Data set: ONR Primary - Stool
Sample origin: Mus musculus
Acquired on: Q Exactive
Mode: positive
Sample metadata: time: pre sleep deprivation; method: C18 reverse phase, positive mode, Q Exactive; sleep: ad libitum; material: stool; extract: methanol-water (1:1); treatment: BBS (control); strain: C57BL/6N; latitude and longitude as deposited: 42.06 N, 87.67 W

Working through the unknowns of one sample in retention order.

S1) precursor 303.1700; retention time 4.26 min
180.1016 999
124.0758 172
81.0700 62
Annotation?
Tentative composition C17H23N2O3+. Confidence 0.53.
Assigned peaks: 81.0700 = C6H9+; 124.0758 = C7H10NO+; 180.1016 = C10H14NO2+

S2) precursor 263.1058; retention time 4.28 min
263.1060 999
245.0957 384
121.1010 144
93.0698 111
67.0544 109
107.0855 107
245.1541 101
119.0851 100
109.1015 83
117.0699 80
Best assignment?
Tentative composition C18H15O2+. Confidence 0.84.
Assigned peaks: 67.0544 = C5H7+; 93.0698 = C7H9+; 117.0699 = C9H9+; 245.0957 = C18H13O+ (loss of H2O); 263.1060 = C18H15O2+ precursor

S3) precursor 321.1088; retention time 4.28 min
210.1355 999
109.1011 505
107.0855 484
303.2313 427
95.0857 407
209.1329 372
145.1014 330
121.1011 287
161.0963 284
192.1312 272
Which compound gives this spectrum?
Tentative composition C18H18NaO4+. Confidence 0.55.
Assigned peaks: 95.0857 = C7H11+; 107.0855 = C8H11+; 109.1011 = C8H13+; 121.1011 = C9H13+; 145.1014 = C11H13+; 161.0963 = C11H13O+; 209.1329 = C16H17+

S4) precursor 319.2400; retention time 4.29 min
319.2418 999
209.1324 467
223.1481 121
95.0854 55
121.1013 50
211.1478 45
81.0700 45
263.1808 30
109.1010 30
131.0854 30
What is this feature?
Tentative composition C24H31+. Confidence 0.69.
Assigned peaks: 81.0700 = C6H9+; 95.0854 = C7H11+; 109.1010 = C8H13+; 121.1013 = C9H13+; 131.0854 = C10H11+; 209.1324 = C16H17+; 211.1478 = C16H19+; 223.1481 = C17H19+ (loss of C7H12); 319.2418 = C24H31+ precursor

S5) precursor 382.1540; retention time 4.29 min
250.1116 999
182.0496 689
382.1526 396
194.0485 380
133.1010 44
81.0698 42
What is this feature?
[M+H]+ of C16H23N5O4S, probably CSc1nc(NCC=C(C)C)c2ncn(C3OC(CO)C(O)C3O)c2n1. Class: Purine nucleosides. Confidence 0.77.
Candidates for C16H23N5O4S [M+H]+, with the chance of each: 0.77 CSc1nc(NCC=C(C)C)c2ncn(C3OC(CO)C(O)C3O)c2n1; 0.23 none of these
Assigned peaks: 81.0698 = C6H9+; 133.1010 = C10H13+; 182.0496 = C6H8N5S+; 250.1116 = C11H16N5S+ from *n1cnc2c(NCC=C(C)C)nc(SC)nc21; 382.1526 = C16H24N5O4S+ precursor

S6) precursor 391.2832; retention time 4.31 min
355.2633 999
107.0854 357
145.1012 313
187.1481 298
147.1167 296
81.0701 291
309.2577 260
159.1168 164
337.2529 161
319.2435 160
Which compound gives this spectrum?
Mass differences fit 2 H2O to 355.2633, 3 H2O to 337.2529. Low-mass fragments fit 159.1168 C12H15+, 147.1167 C11H15+, 145.1012 C11H13+, 107.0854 C8H11+, 81.0701 C6H9+.

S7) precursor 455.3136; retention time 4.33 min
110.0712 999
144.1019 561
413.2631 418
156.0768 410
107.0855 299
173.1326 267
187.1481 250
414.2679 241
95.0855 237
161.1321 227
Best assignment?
Low-mass fragments fit 173.1326 C13H17+, 161.1321 C12H17+, 156.0768 C6H10N3O2+, 144.1019 C7H14NO2+, 110.0712 C5H8N3+, 107.0855 C8H11+, 95.0855 C7H11+. Possible markers: 110.0712 (histidine immonium).

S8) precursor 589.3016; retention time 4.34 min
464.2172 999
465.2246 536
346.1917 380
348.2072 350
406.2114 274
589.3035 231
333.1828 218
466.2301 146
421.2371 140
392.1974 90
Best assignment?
Ion C33H41N4O6+, likely [M+H]+ of C33H40N4O6; structure open. Class: Tetrapyrroles and derivatives. Confidence 0.83.
Candidates for C33H40N4O6 [M+H]+, with the chance of each: 0.10 CC=C1C(=CC2=NC(=Cc3[nH]c(CC4NC(=O)C(CC)=C4C)c(C)c3CCC(=O)O)C(CCC(=O)O)=C2C)NC(=O)C1C (in silico); 0.90 none of these
Assigned peaks: 333.1828 = C21H23N3O+•; 346.1917 = C22H24N3O+; 348.2072 = C22H26N3O+; 392.1974 = C23H26N3O3+; 406.2114 = C24H28N3O3+; 464.2172 = C26H30N3O5+; 465.2246 = C26H31N3O5+•; 589.3035 = C33H41N4O6+ precursor

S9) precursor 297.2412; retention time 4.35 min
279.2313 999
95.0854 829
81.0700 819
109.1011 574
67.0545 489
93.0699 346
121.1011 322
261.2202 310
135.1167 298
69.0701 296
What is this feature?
Tentatively the lipid FA 18:1;O2 (C18H34O4, [M+H-H2O]+). Confidence 0.55.
Assigned peaks: 67.0545 = C5H7+; 69.0701 = C5H9+; 81.0700 = C6H9+; 93.0699 = C7H9+; 95.0854 = C7H11+; 109.1011 = C8H13+; 121.1011 = C9H13+; 135.1167 = C10H15+; 261.2202 = C18H29O+ (loss of 2 H2O); 279.2313 = C18H31O2+ (loss of H2O)

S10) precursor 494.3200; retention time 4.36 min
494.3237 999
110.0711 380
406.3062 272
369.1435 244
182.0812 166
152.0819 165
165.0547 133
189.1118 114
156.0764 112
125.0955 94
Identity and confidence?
Ion C26H44N3O6+, likely [M+H]+ of C26H43N3O6; structure open. Confidence 0.74.
Candidates for C26H43N3O6 [M+H]+, with the chance of each: 0.17 CC(=O)N(C(=O)CCCCCCCCCCCCCCCCC(=O)O)C(Cc1cnc[nH]1)C(=O)O (in silico); 0.83 none of these
Assigned peaks: 110.0711 = C5H8N3+; 125.0955 = C8H13O+; 152.0819 = C7H10N3O+; 156.0764 = C6H10N3O2+; 165.0547 = C9H9O3+; 182.0812 = C9H12NO3+; 189.1118 = C9H17O4+; 406.3062 = C23H40N3O3+ (loss of C3H4O3); 494.3237 = C26H44N3O6+ precursor

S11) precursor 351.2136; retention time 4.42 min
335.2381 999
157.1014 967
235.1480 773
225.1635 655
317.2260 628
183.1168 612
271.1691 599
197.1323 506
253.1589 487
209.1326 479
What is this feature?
Tentative composition C20H31O5+. Confidence 0.64.
Assigned peaks: 157.1014 = C12H13+; 183.1168 = C14H15+; 225.1635 = C17H21+; 235.1480 = C18H19+; 253.1589 = C18H21O+ (loss of C2H10O4); 271.1691 = C18H23O2+ (loss of C2H8O3)

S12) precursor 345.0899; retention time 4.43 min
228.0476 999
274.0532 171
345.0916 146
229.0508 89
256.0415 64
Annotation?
Ion C17H17N2O4S+, likely [M+H]+ of C17H16N2O4S; structure open. This scan alone may not settle the call. Confidence 0.75.
Assigned peaks: 228.0476 = C13H10NOS+; 256.0415 = C14H10NO2S+ (loss of C3H7NO2); 274.0532 = C14H12NO3S+ (loss of C3H5NO); 345.0916 = C17H17N2O4S+ precursor

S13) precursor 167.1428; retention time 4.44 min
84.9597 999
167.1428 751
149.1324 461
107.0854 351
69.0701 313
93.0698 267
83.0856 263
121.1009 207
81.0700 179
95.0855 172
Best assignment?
Composition C11H19O+; not identified further. Confidence 1.00.
Assigned peaks: 69.0701 = C5H9+ (loss of C6H10O); 81.0700 = C6H9+ (loss of C5H10O); 83.0856 = C6H11+ (loss of C5H8O); 93.0698 = C7H9+ (loss of C4H10O); 95.0855 = C7H11+ (loss of C4H8O); 107.0854 = C8H11+ (loss of C3H8O); 121.1009 = C9H13+ (loss of C2H6O); 149.1324 = C11H17+ (loss of H2O); 167.1428 = C11H19O+ precursor

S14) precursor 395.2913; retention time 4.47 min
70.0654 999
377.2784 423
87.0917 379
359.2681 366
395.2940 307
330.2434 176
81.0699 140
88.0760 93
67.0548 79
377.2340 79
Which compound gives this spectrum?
Ion C22H39N2O4+, likely [M+H]+ of C22H38N2O4; structure open. Confidence 0.80.
Assigned peaks: 67.0548 = C5H7+; 70.0654 = C4H8N+; 81.0699 = C6H9+; 87.0917 = C4H11N2+; 88.0760 = C4H10NO+; 330.2434 = C21H32NO2+ (loss of CH7NO2); 359.2681 = C22H35N2O2+ (loss of 2 H2O); 377.2784 = C22H37N2O3+ (loss of H2O); 395.2940 = C22H39N2O4+ precursor

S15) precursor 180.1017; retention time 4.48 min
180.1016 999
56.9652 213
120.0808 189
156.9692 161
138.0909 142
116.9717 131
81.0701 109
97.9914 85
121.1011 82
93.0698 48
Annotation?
Composition C10H14NO2+; not identified further.

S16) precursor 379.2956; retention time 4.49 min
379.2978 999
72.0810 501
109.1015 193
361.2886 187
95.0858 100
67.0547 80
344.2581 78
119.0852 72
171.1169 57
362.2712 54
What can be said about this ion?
Mass differences fit H2O + NH3 to 344.2581. Low-mass fragments fit 171.1169 C13H15+, 119.0852 C9H11+, 109.1015 C8H13+, 95.0858 C7H11+, 72.0810 C4H10N+, 67.0547 C5H7+.

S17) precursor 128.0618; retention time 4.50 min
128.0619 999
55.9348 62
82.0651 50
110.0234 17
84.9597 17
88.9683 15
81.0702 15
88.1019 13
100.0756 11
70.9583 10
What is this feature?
Reads as inorganic or metal-containing ion. This scan alone may not settle the call. Confidence 0.78.

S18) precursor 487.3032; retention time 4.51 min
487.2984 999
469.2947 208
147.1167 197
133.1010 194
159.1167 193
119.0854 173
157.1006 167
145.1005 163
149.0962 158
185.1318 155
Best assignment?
Formula candidates: C29H43O6+ 0.84. Under C29H43O6+: main product ions: 469.2947 C29H41O5+, 185.1318 C14H17+, 159.1167 C12H15+, 157.1006 C12H13+, 149.0962 C10H13O+, 147.1167 C11H15+, 145.1005 C11H13+, 133.1010 C10H13+, 119.0854 C9H11+.

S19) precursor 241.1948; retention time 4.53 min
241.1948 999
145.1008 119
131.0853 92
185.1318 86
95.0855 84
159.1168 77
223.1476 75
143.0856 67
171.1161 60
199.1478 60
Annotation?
Ion C18H25+, likely [M+H-2H2O]+ of C18H28O2; structure open. Confidence 0.80.
Candidates, with the chance of each: 0.26 19 norandrosterone, CC12CCC3C4CCC(O)CC4CCC3C1CCC2=O as [M+H-2H2O]+; 0.08 CC1=C2CCC3C4=C(CCC3C2CC1)CC(O)CC4 as [M+H-H2O]+; 0.03 CC12CCC3C4=C(CCCC4)CCC3C1CCC2=O as [M+H-H2O]+; 0.63 none of these
Assigned peaks: 95.0855 = C7H11+; 131.0853 = C10H11+; 143.0856 = C11H11+ (loss of C7H14); 145.1008 = C11H13+ (loss of C7H12); 159.1168 = C12H15+ (loss of C6H10); 171.1161 = C13H15+ (loss of C5H10); 185.1318 = C14H17+ (loss of C4H8); 199.1478 = C15H19+ (loss of C3H6); 241.1948 = C18H25+ precursor

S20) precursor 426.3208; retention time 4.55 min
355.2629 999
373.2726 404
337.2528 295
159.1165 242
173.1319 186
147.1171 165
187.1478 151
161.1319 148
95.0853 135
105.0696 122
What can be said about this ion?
[M+NH4]+ of C24H40O5, probably Muricholic acid, CC(CCC(=O)O)C1CCC2C3C(O)C(O)C4CC(O)CCC4(C)C3CCC12C. Class: Steroids and steroid derivatives. Confidence 0.73.
Candidates for C24H40O5 [M+NH4]+, with the chance of each: 0.73 Muricholic acid, CC(CCC(=O)O)C1CCC2C3C(O)C(O)C4CC(O)CCC4(C)C3CCC12C; 0.05 CC(CCC(=O)O)C1CCC2C3C(O)CC4CC(O)CCC4(C)C3C(O)CC12C; 0.22 none of these
Assigned peaks: 95.0853 = C7H11+; 105.0696 = C8H9+; 147.1171 = C11H15+; 159.1165 = C12H15+; 161.1319 = C12H17+; 173.1319 = C13H17+; 187.1478 = C14H19+; 337.2528 = C24H33O+ (loss of H11NO4); 355.2629 = C24H35O2+ (loss of H9NO3); 373.2726 = C24H37O3+ (loss of 2 H2O + NH3)

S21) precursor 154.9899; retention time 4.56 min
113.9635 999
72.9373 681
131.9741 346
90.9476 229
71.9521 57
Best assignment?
Reads as inorganic or metal-containing ion. Confidence 0.80.

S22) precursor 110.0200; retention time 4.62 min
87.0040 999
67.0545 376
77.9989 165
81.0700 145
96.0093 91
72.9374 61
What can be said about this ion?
Unknown.

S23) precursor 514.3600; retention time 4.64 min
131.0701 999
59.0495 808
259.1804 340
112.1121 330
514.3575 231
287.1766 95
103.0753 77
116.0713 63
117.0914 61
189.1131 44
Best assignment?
Tentative composition C24H52NO10+. Confidence 0.82.
Assigned peaks: 59.0495 = C3H7O+; 103.0753 = C5H11O2+; 117.0914 = C6H13O2+; 131.0701 = C6H11O3+; 514.3575 = C24H52NO10+ precursor

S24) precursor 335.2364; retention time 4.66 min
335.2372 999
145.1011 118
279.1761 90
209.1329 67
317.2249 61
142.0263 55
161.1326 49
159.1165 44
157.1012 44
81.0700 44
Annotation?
Tentative composition C24H31O+. Confidence 0.78.
Assigned peaks: 81.0700 = C6H9+; 145.1011 = C11H13+; 157.1012 = C12H13+; 159.1165 = C12H15+; 161.1326 = C12H17+; 209.1329 = C16H17+; 317.2249 = C24H29+ (loss of H2O); 335.2372 = C24H31O+ precursor

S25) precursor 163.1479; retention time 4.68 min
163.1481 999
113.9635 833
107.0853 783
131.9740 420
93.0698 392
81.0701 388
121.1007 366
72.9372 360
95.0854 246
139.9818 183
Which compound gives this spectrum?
Composition C12H19+; not identified further. Confidence 0.99.
Assigned peaks: 81.0701 = C6H9+ (loss of C6H10); 93.0698 = C7H9+ (loss of C5H10); 95.0854 = C7H11+ (loss of C5H8); 107.0853 = C8H11+ (loss of C4H8); 121.1007 = C9H13+ (loss of C3H6); 163.1481 = C12H19+ precursor

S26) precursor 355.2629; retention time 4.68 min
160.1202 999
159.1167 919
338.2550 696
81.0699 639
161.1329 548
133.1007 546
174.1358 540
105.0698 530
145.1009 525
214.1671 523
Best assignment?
Tentative composition C24H35O2+. Confidence 0.58.
Assigned peaks: 81.0699 = C6H9+; 105.0698 = C8H9+; 133.1007 = C10H13+; 145.1009 = C11H13+; 159.1167 = C12H15+; 161.1329 = C12H17+

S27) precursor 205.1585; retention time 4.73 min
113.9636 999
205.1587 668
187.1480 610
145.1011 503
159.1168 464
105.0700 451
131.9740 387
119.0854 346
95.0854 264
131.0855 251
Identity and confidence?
Composition C14H21O+; not identified further. Confidence 1.00.
Assigned peaks: 95.0854 = C7H11+; 105.0700 = C8H9+; 119.0854 = C9H11+ (loss of C5H10O); 131.0855 = C10H11+ (loss of C4H10O); 145.1011 = C11H13+ (loss of C3H8O); 159.1168 = C12H15+ (loss of C2H6O); 187.1480 = C14H19+ (loss of H2O); 205.1587 = C14H21O+ precursor

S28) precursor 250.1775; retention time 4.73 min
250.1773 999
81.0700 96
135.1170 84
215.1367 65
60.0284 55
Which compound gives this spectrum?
Tentatively 13-aminotridec-8-enoic acid, NCCCCC=CCCCCCCC(=O)O or a related isomer (C13H25NO2, [M+Na]+). Class: Fatty Acyls. Another ion of the same compound would help confirm this. Confidence 0.62.
Assigned peaks: 81.0700 = C6H9+; 135.1170 = C10H15+; 250.1773 = C13H25NNaO2+ precursor

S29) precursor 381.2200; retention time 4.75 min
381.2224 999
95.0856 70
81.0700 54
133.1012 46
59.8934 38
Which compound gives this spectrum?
Tentative composition C20H33N2O3S+. Confidence 0.83.
Candidates for C20H32N2O3S [M+H]+, with the chance of each: 0.12 CC(C)(C)c1ccc(S(=O)(=O)CCNC(=O)C2CCCCC2(C)N)cc1; 0.88 none of these
Assigned peaks: 81.0700 = C6H9+; 95.0856 = C7H11+; 133.1012 = C10H13+; 381.2224 = C20H33N2O3S+ precursor

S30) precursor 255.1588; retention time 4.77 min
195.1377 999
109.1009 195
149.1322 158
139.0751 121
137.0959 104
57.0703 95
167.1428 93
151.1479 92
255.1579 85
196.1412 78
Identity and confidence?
Ion C14H23O4+, likely [M+H]+ of C14H22O4; structure open. Confidence 0.90.
Assigned peaks: 57.0703 = C4H9+; 109.1009 = C8H13+; 137.0959 = C9H13O+; 139.0751 = C8H11O2+; 149.1322 = C11H17+; 151.1479 = C11H19+; 167.1428 = C11H19O+ (loss of C3H4O3); 195.1377 = C12H19O2+ (loss of C2H4O2); 255.1579 = C14H23O4+ precursor

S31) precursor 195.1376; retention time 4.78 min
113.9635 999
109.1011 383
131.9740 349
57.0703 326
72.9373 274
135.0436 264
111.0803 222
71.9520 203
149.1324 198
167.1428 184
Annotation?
Ion C12H19O2+, likely [M+H]+ of C12H18O2; structure open.

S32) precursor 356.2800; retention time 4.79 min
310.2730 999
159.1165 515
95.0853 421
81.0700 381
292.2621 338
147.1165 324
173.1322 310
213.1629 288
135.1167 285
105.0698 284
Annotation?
Ion C20H38NO4+, likely [M+H]+ of C20H37NO4; structure open. This scan alone may not settle the call. Confidence 0.85.
Candidates for C20H37NO4 [M+H]+, with the chance of each: 0.06 18-(carboxymethylamino)octadec-9-enoic acid, O=C(O)CCCCCCCC=CCCCCCCCCNCC(=O)O; 0.05 NC(CCCCCCCCC=CCCCCCCCC(=O)O)C(=O)O (in silico); 0.89 none of these
Assigned peaks: 81.0700 = C6H9+; 95.0853 = C7H11+; 105.0698 = C8H9+; 135.1167 = C10H15+; 147.1165 = C11H15+; 159.1165 = C12H15+; 173.1322 = C13H17+; 292.2621 = C19H34NO+ (loss of CH2O2 + H2O); 310.2730 = C19H36NO2+ (loss of CH2O2)

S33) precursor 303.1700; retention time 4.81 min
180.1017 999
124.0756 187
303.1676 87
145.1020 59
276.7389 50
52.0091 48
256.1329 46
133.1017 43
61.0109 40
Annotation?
Tentative composition C17H23N2O3+. Confidence 0.60.
Assigned peaks: 124.0756 = C7H10NO+; 133.1017 = C10H13+; 145.1020 = C11H13+; 180.1017 = C10H14NO2+; 256.1329 = C16H18NO2+ (loss of CH5NO); 303.1676 = C17H23N2O3+ precursor

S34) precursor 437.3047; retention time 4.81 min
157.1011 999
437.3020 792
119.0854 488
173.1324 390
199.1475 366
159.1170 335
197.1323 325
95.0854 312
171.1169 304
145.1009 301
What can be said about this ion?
Low-mass fragments fit 173.1324 C13H17+, 171.1169 C13H15+, 159.1170 C12H15+, 157.1011 C12H13+, 145.1009 C11H13+, 119.0854 C9H11+, 95.0854 C7H11+.
